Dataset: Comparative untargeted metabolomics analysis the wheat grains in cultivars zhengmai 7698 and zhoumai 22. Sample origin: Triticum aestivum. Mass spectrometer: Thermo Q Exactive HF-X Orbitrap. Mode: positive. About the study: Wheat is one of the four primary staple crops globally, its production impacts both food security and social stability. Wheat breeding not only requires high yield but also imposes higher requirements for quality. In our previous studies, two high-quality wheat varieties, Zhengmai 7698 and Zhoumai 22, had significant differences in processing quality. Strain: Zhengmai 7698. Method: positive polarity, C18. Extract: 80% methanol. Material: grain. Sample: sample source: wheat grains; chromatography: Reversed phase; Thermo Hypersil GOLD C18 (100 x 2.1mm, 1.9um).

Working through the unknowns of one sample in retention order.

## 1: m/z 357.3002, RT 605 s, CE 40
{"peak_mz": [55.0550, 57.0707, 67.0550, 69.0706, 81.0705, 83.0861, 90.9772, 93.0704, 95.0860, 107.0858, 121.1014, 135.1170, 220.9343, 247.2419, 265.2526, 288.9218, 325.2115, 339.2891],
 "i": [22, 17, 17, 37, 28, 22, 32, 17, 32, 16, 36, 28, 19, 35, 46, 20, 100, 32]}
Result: Composition C21H41O4+; not identified further. Likely class: Glycerolipids.
Peak assignments: 55.0550 C4H7+; 57.0707 C4H9+; 67.0550 C5H7+; 69.0706 C5H9+; 81.0705 C6H9+; 83.0861 C6H11+; 93.0704 C7H9+; 95.0860 C7H11+; 107.0858 C8H11+; 121.1014 C9H13+; 135.1170 C10H15+; 247.2419 C18H31+ loss of C3H10O4; 265.2526 C18H33O+ loss of C3H8O3; 339.2891 C21H39O3+ loss of H2O

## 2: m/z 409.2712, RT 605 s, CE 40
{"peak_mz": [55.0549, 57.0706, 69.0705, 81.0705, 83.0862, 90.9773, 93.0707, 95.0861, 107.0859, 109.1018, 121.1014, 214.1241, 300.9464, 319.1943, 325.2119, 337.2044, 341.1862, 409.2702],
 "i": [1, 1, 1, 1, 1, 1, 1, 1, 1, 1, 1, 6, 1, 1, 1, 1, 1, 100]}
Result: Fragments with one fitting formula: 121.1014 C9H13+, 109.1018 C8H13+, 107.0859 C8H11+, 95.0861 C7H11+, 93.0707 C7H9+, 83.0862 C6H11+, 81.0705 C6H9+, 69.0705 C5H9+, 57.0706 C4H9+, 55.0549 C4H7+. Candidate ion formulas, none certain: C22H37N2O5+ 0.08.

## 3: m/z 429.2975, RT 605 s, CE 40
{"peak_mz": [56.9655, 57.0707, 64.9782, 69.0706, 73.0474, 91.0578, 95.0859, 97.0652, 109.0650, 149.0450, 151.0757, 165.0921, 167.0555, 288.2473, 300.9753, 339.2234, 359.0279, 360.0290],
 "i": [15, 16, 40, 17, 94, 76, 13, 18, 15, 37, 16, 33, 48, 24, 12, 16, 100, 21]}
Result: Reads as siloxane background ion.

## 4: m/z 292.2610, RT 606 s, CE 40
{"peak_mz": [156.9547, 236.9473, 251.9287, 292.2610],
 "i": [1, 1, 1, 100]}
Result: Composition C17H35NNaO+; not identified further. This ion alone may not settle the call.

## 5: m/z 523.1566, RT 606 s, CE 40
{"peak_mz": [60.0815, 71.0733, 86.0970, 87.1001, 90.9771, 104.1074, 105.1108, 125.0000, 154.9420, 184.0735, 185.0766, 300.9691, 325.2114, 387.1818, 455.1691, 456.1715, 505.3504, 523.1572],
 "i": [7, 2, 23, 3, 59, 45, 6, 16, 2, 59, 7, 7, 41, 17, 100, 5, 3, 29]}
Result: Fragments with one fitting formula: 104.1074 C5H14NO+, 86.0970 C5H12N+, 60.0815 C3H10N+. Often a marker: 104.1074 (choline); isomers are possible.

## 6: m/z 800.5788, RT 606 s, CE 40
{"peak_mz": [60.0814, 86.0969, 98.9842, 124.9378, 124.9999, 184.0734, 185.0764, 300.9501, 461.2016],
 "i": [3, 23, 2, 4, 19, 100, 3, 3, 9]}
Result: Ion formula probably C44H83NO9P+. Likely class: Glycerophospholipids.
Peak assignments: 86.0969 C5H12N+; 124.9999 C2H6O4P+; 184.0734 C5H15NO4P+

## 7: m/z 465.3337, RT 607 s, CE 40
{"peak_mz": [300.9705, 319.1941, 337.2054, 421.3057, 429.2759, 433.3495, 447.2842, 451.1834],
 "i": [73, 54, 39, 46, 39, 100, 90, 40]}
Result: Ion formula probably C24H50O6P+. This ion alone may not settle the call. The spectrum may be mixed.

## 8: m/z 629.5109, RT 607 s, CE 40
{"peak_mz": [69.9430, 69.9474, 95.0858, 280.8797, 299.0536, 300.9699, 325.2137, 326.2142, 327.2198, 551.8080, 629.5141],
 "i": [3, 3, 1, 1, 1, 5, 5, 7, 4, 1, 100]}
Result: Reads as inorganic or metal-containing ion. This scan alone may not settle the call.

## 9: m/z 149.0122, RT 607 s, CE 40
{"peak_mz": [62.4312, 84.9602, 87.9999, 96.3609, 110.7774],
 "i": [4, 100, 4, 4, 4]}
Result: Likely calcium adduct ion: CaC3H9O4+. This scan alone may not settle the call.

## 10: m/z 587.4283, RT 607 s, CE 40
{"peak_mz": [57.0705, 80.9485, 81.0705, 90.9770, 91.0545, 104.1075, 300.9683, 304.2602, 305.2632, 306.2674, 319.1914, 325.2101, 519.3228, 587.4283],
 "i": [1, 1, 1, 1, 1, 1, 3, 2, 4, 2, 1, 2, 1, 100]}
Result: Fragments with one fitting formula: 104.1075 C5H14NO+, 91.0545 C7H7+, 81.0705 C6H9+, 57.0705 C4H9+. Often a marker: 104.1075 (choline), 91.0545 (benzyl or tropylium); isomers are possible.

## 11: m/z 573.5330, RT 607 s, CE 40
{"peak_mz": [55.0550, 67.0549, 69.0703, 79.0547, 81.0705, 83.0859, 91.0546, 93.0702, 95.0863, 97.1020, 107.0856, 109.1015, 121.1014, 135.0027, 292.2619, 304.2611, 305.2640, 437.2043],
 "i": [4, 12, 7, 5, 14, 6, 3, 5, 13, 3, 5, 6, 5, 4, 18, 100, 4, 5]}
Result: Fragments with one fitting formula: 109.1015 C8H13+, 107.0856 C8H11+, 95.0863 C7H11+, 93.0702 C7H9+, 83.0859 C6H11+, 81.0705 C6H9+, 79.0547 C6H7+, 69.0703 C5H9+, 67.0549 C5H7+. The spectrum may be mixed.

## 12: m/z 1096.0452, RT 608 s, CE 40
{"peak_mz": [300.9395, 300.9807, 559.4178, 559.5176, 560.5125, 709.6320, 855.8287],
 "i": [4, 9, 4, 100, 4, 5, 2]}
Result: Composition C68H136N4NaO4+; not identified further. This ion alone may not settle the call. Much of the strong signal is not assigned to this ion.

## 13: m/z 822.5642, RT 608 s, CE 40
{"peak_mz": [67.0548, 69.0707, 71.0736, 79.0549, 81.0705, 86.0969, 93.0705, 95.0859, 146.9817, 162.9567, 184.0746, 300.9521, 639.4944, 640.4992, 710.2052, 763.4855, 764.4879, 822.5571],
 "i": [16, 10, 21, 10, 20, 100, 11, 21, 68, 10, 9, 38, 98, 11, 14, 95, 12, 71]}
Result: Fragments with one fitting formula: 95.0859 C7H11+, 93.0705 C7H9+, 86.0969 C5H12N+, 81.0705 C6H9+, 79.0549 C6H7+, 69.0707 C5H9+, 67.0548 C5H7+.

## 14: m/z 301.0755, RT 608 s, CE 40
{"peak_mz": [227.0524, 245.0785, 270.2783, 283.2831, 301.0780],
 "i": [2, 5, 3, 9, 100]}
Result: Ion formula probably C14H13N4O2S+. The spectrum may be mixed.

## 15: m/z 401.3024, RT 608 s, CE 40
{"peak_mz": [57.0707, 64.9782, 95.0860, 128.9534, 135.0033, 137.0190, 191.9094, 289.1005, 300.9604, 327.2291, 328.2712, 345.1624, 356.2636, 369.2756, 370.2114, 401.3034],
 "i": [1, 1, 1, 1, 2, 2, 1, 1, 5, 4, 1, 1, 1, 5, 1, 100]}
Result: Fragments with one fitting formula: 95.0860 C7H11+, 57.0707 C4H9+.

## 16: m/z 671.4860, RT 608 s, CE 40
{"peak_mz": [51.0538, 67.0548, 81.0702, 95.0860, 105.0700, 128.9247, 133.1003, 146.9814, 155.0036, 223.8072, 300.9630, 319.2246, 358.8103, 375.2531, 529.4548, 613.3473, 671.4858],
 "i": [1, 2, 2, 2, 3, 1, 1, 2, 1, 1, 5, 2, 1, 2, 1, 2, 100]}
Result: Ion formula probably C39H68NaO7+. This scan alone may not settle the call.

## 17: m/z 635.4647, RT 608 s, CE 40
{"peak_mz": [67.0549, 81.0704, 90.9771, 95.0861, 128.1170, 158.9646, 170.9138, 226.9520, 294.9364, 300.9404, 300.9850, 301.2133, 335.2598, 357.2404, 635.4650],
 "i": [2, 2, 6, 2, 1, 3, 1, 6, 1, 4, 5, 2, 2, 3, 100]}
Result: Composition C39H64NaO5+; not identified further. This ion alone may not settle the call.

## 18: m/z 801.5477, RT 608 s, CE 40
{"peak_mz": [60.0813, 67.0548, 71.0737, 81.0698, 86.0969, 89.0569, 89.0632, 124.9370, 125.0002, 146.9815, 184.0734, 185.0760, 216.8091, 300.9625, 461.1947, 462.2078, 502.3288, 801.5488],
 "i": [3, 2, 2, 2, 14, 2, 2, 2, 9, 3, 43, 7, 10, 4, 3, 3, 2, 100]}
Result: Fragments with one fitting formula: 86.0969 C5H12N+, 60.0813 C3H10N+.

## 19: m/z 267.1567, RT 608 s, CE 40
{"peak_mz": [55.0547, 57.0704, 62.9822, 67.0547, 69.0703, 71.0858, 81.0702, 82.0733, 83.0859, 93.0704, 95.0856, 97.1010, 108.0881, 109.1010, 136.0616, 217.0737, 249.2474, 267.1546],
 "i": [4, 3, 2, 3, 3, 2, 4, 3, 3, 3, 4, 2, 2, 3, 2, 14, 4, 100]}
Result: Fragments with one fitting formula: 109.1010 C8H13+, 97.1010 C7H13+, 95.0856 C7H11+, 83.0859 C6H11+, 81.0702 C6H9+, 71.0858 C5H11+, 69.0703 C5H9+, 67.0547 C5H7+, 57.0704 C4H9+, 55.0547 C4H7+.

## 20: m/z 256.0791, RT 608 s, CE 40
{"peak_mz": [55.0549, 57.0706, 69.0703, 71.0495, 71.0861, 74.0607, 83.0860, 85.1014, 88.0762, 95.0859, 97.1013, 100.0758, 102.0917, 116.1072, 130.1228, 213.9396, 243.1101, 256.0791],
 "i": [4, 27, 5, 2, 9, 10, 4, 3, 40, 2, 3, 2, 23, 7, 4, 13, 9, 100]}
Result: Candidate ion formulas, none certain: C15H14NOS+ 0.60; C9H15NNaO6+ 0.39. If right, neutral C15H13NOS, [M+H]+. If C15H14NOS+: fragments: 74.0607 C3H8NO+, 71.0495 C4H7O+, 69.0703 C5H9+, 55.0549 C4H7+. The spectrum may be mixed.

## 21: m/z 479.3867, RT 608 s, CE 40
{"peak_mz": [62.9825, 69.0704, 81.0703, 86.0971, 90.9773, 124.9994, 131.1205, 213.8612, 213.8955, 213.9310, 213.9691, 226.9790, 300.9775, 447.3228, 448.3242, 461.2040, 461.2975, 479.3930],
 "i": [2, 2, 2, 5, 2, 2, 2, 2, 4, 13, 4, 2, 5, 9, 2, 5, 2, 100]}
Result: Fragments with one fitting formula: 86.0971 C5H12N+, 81.0703 C6H9+, 69.0704 C5H9+. Often a marker: 86.0971 (leucine or isoleucine immonium); isomers are possible.

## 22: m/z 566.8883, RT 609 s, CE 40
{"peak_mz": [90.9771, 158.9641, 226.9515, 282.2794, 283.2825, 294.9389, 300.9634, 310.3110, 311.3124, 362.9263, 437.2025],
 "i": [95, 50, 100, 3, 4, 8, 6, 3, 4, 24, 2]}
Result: Reads as inorganic or metal-containing ion.

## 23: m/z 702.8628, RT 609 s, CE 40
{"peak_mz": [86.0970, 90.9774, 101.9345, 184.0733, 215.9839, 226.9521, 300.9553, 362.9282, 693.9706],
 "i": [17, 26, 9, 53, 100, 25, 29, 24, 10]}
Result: Likely salt cluster ion: C10O10F15Na6+. This scan alone may not settle the call.

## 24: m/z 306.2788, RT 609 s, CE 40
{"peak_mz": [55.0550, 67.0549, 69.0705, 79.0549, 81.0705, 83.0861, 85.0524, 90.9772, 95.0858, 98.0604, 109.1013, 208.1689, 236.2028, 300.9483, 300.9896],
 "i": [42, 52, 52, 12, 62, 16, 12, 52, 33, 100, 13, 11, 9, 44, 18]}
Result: Candidate ion formulas, none certain: C20H36NO+ 0.90. If right, neutral C20H35NO, [M+H]+. If C20H36NO+: main product ions: 109.1013 C8H13+, 98.0604 C5H8NO+, 95.0858 C7H11+, 83.0861 C6H11+, 81.0705 C6H9+, 79.0549 C6H7+, 69.0705 C5H9+, 67.0549 C5H7+, 55.0550 C4H7+. The spectrum may be mixed.

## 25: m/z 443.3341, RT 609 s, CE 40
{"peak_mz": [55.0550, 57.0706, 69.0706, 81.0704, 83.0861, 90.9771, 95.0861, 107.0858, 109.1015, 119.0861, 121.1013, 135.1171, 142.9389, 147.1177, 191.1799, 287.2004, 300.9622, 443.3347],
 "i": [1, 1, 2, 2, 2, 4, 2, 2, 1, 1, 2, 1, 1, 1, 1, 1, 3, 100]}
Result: Fragments with one fitting formula: 147.1177 C11H15+, 135.1171 C10H15+, 121.1013 C9H13+, 119.0861 C9H11+, 109.1015 C8H13+, 107.0858 C8H11+, 95.0861 C7H11+, 83.0861 C6H11+, 81.0704 C6H9+, 69.0706 C5H9+, 57.0706 C4H9+, 55.0550 C4H7+.
